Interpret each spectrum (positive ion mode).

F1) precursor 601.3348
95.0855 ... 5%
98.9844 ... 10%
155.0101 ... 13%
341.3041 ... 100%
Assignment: Fragment formulas: 155.0101 C3H8O5P+, 98.9844 H4O4P+, 95.0855 C7H11+. Ion formula probably C27H54O12P+. Retention time: 769 s.

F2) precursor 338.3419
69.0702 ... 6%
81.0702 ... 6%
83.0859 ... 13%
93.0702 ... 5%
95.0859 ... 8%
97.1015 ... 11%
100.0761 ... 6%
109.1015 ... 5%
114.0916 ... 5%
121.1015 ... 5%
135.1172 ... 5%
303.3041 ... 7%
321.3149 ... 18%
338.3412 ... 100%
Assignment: Ion C22H44NO+, likely [M+H]+ of C22H43NO; structure open. Class: Fatty Acyls. Retention time: 1135 s.

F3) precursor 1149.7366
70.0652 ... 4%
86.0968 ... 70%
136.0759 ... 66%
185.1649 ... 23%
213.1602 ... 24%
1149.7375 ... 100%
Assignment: Low-mass fragments fit 136.0759 C8H10NO+, 86.0968 C5H12N+, 70.0652 C4H8N+. Formula: undetermined. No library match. Retention time: 500 s.

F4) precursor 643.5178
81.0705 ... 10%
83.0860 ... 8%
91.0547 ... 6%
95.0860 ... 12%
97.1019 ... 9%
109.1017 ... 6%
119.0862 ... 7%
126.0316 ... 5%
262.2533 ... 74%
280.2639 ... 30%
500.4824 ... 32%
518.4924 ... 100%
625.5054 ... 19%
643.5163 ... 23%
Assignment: Fragment formulas: 518.4924 C34H64NO2+, 500.4824 C34H62NO+, 280.2639 C18H34NO+, 262.2533 C18H32N+. Ion C36H72N2O5P+, likely [M+H]+ of C36H71N2O5P; structure open. Retention time: 1151 s.
Ranked candidates for C36H71N2O5P [M+H]+: 57% CCCCCCCCCC=CCCC=CC(O)C(COP(=O)(O)CCN)NC(=O)CCCCCCCCCCCCCCC; 43% something else

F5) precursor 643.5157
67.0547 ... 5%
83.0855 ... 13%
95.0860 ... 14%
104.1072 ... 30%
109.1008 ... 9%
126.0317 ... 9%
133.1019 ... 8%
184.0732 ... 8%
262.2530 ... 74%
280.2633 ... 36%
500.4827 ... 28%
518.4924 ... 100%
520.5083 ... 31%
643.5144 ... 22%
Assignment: Peaks explained: 518.4924 C34H64NO2+, 262.2530 C18H32N+. [M+H]+ of C36H71N2O5P; a weak lead is CCCCCCCCCC=CCCC=CC(O)C(COP(=O)(O)CCN)NC(=O)CCCCCCCCCCCCCCC or something close to it. Retention time: 982 s.
Ranked candidates for C36H71N2O5P [M+H]+: 60% CCCCCCCCCC=CCCC=CC(O)C(COP(=O)(O)CCN)NC(=O)CCCCCCCCCCCCCCC; 40% something else

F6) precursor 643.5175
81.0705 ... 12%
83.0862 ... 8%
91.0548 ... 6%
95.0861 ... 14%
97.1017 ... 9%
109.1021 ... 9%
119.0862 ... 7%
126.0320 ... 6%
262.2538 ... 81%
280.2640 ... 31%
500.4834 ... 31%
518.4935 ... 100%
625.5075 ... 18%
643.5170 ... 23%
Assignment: Main product ions: 518.4935 C34H64NO2+, 500.4834 C34H62NO+, 262.2538 C18H32N+. Ion C36H72N2O5P+, likely [M+H]+ of C36H71N2O5P; structure open. Retention time: 1194 s.
Ranked candidates for C36H71N2O5P [M+H]+: 57% CCCCCCCCCC=CCCC=CC(O)C(COP(=O)(O)CCN)NC(=O)CCCCCCCCCCCCCCC; 43% something else

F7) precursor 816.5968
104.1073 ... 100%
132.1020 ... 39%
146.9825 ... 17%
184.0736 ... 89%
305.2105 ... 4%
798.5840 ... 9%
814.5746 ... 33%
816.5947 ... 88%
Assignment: Low-mass fragments fit 132.1020 C6H14NO2+, 104.1073 C5H14NO+. Formula: undetermined. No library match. Retention time: 1212 s.

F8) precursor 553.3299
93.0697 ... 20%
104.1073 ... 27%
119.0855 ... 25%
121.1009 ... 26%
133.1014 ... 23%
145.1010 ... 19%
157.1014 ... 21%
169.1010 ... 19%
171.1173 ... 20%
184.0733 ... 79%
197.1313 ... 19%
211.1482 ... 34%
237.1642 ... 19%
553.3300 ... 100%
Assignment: Low-mass fragments fit 171.1173 C13H15+, 157.1014 C12H13+, 145.1010 C11H13+, 133.1014 C10H13+, 121.1009 C9H13+, 119.0855 C9H11+, 104.1073 C5H14NO+, 93.0697 C7H9+. Formula: undetermined. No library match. Retention time: 927 s.

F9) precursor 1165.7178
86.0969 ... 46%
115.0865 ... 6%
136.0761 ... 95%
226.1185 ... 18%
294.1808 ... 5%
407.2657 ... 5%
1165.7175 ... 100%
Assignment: Low-mass fragments fit 136.0761 C8H10NO+, 115.0865 C5H11N2O+, 86.0969 C5H12N+. Formula: undetermined. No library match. Retention time: 494 s.

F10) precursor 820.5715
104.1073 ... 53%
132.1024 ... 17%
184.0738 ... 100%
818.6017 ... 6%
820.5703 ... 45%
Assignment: Low-mass fragments fit 132.1024 C6H14NO2+, 104.1073 C5H14NO+. Formula: undetermined. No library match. Retention time: 1206 s.

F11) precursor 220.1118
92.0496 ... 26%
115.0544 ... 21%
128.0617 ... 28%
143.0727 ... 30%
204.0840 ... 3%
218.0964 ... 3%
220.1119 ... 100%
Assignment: [M+H]+ of C16H13N, probably N-phenyl-2H-naphthalen-1-imine, C1=Cc2ccccc2C(=Nc2ccccc2)C1. Class: Naphthalenes. Retention time: 769 s.
Ranked candidates for C16H13N [M+H]+: 72% N-phenyl-2H-naphthalen-1-imine, C1=Cc2ccccc2C(=Nc2ccccc2)C1; 6% N-phenyl-1H-naphthalen-2-imine, C1=Cc2ccccc2CC1=Nc1ccccc1; 22% something else

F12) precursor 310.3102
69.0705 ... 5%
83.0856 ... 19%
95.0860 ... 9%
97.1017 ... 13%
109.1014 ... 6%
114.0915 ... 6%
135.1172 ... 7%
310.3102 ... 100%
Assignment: Ion C20H40NO+, likely [M+H]+ of C20H39NO; structure open. Retention time: 1040 s.

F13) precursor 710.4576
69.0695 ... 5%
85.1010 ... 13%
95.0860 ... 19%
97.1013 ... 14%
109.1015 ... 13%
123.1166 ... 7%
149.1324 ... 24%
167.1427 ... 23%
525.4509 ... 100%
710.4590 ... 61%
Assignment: Ion formula probably C35H69NO11P+. Retention time: 957 s.

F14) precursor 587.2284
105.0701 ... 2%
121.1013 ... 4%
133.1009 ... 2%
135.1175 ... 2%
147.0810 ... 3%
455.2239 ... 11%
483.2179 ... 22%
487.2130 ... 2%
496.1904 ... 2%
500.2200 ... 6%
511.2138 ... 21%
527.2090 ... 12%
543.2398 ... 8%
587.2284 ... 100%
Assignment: Precursor loses CO2 to 543.2398, C2H4O2 to 527.2090. Ion formula probably C35H31N4O5+. This scan alone may not settle the call. Retention time: 1022 s.
Ranked candidates for C35H30N4O5 [M+H]+: 27% C=CC1=C(C)c2cc3[nH]c(c(C=CC(=O)O)c3C)c3c4nc(cc5[nH]c(cc1n2)c(C)c5C=C)C(C)=C4C(=O)C3C(=O)OC; 73% something else

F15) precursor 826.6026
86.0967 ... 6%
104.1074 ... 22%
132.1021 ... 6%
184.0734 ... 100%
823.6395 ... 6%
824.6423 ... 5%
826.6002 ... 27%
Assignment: Low-mass fragments fit 132.1021 C6H14NO2+, 104.1074 C5H14NO+, 86.0967 C5H12N+. Formula: undetermined. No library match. Retention time: 1209 s.

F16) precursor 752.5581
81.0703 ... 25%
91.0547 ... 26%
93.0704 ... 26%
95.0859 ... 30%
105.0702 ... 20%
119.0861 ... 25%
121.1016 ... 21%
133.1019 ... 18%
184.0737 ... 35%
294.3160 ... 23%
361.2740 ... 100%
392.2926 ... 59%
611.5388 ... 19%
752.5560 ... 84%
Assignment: Low-mass fragments fit 133.1019 C10H13+, 121.1016 C9H13+, 119.0861 C9H11+, 105.0702 C8H9+, 95.0859 C7H11+, 93.0704 C7H9+, 91.0547 C7H7+, 81.0703 C6H9+. Formula candidates: C43H79NO7P+ 0.75. If right, neutral C43H78NO7P, [M+H]+. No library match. Retention time: 1098 s.

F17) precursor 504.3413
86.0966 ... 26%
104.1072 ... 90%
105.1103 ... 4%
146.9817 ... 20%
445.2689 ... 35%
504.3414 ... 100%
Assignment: Precursor loses C3H9N to 445.2689. Peaks explained: 445.2689 C21H43NaO6P+, 146.9817 C2H5NaO4P+, 104.1072 C5H14NO+, 86.0966 C5H12N+. A weak lead: LPC O-16:0, C24H52NO6P, [M+Na]+. Retention time: 789 s.

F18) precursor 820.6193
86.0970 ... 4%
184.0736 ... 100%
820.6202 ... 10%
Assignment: Ion C48H87NO7P+, likely [M+H]+ of C48H86NO7P; structure open. Class: Glycerophospholipids. Retention time: 1111 s.

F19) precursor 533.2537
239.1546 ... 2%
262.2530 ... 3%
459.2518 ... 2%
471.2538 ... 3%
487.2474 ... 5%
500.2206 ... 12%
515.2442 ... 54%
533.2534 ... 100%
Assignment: Precursor loses H2O to 515.2442. Ion C33H33N4O3+, likely [M+H]+ of C33H32N4O3; structure open. Class: Tetrapyrroles and derivatives. Retention time: 1016 s.

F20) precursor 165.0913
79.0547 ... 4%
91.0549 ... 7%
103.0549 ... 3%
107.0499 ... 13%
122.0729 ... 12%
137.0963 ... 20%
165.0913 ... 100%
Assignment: Precursor loses CO to 137.0963. Fragment formulas: 137.0963 C9H13O+, 107.0499 C7H7O+. Ion C10H13O2+, likely [M+H]+ of C10H12O2; structure open. Retention time: 1213 s.

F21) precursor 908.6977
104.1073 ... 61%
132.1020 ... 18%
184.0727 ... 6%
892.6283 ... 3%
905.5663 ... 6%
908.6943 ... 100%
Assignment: Ion formula probably C56H94NO8+. Retention time: 1212 s.

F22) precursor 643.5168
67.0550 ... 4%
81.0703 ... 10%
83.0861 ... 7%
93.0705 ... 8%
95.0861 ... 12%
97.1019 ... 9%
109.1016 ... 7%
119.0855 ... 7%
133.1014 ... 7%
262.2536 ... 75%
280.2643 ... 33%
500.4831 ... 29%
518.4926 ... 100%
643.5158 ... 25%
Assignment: Fragments: 518.4926 C34H64NO2+, 262.2536 C18H32N+. Ion C36H72N2O5P+, likely [M+H]+ of C36H71N2O5P; structure open. Retention time: 1074 s.
Ranked candidates for C36H71N2O5P [M+H]+: 57% CCCCCCCCCC=CCCC=CC(O)C(COP(=O)(O)CCN)NC(=O)CCCCCCCCCCCCCCC; 43% something else

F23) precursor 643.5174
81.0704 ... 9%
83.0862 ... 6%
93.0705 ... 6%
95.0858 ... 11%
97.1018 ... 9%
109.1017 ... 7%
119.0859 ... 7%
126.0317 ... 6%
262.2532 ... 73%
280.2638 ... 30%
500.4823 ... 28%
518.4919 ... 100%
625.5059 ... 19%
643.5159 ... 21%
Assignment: Assigned ions: 625.5059 C36H70N2O4P+, 500.4823 C34H62NO+, 280.2638 C18H34NO+, 262.2532 C18H32N+, 97.1018 C7H13+, 95.0858 C7H11+. Ion C36H72N2O5P+, likely [M+H]+ of C36H71N2O5P; structure open. Retention time: 1105 s.
Ranked candidates for C36H71N2O5P [M+H]+: 57% CCCCCCCCCC=CCCC=CC(O)C(COP(=O)(O)CCN)NC(=O)CCCCCCCCCCCCCCC; 43% something else

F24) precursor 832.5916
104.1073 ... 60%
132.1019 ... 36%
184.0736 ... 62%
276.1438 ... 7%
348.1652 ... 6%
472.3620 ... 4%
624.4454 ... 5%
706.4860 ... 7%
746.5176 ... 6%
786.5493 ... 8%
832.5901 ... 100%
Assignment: Low-mass fragments fit 132.1019 C6H14NO2+, 104.1073 C5H14NO+. Formula: undetermined. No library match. Retention time: 1208 s.

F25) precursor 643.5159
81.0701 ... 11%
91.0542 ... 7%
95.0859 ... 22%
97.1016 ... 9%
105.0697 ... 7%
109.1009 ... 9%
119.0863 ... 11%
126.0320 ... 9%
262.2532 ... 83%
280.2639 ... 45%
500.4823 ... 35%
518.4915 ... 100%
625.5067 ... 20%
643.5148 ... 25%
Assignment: Precursor loses H2O to 625.5067. Ion C36H72N2O5P+, likely [M+H]+ of C36H71N2O5P; structure open. Retention time: 1016 s.
Ranked candidates for C36H71N2O5P [M+H]+: 57% CCCCCCCCCC=CCCC=CC(O)C(COP(=O)(O)CCN)NC(=O)CCCCCCCCCCCCCCC; 43% something else

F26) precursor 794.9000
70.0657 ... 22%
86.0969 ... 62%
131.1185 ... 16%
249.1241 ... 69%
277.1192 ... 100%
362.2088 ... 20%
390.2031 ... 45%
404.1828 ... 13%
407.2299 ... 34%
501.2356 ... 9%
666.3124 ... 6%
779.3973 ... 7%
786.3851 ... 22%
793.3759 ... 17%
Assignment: Low-mass fragments fit 131.1185 C6H15N2O+, 86.0969 C5H12N+, 70.0657 C4H8N+. Formula: undetermined. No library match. Retention time: 568 s.

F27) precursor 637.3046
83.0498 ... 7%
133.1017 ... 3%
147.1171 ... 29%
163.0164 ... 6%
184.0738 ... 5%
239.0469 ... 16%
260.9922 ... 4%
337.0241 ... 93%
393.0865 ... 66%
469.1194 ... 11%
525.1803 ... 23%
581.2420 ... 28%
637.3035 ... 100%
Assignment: Tentatively CC(C)(C)c1ccc(OP2(=O)OCC3(CO2)COP(=O)(Oc2ccc(C(C)(C)C)cc2C(C)(C)C)OC3)c(C(C)(C)C)c1 (C33H50O8P2, [M+H]+). Retention time: 981 s.
Ranked candidates for C33H50O8P2 [M+H]+: 63% CC(C)(C)c1ccc(OP2(=O)OCC3(CO2)COP(=O)(Oc2ccc(C(C)(C)C)cc2C(C)(C)C)OC3)c(C(C)(C)C)c1; 37% something else

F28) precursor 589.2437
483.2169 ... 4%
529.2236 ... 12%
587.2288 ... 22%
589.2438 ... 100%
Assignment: Precursor loses C2H4O2 to 529.2236. Ion formula probably C35H33N4O5+. Retention time: 1003 s.

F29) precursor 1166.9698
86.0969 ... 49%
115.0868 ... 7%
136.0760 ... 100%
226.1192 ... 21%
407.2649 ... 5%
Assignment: Low-mass fragments fit 136.0760 C8H10NO+, 115.0868 C5H11N2O+, 86.0969 C5H12N+. Formula: undetermined. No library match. Retention time: 494 s.

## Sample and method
Organism or sample type: Orbicella faveolata
MS platform: impact II
Preparation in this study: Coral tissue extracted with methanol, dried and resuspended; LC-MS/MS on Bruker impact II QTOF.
Time: Summer
Material: coral tissue extract
Title: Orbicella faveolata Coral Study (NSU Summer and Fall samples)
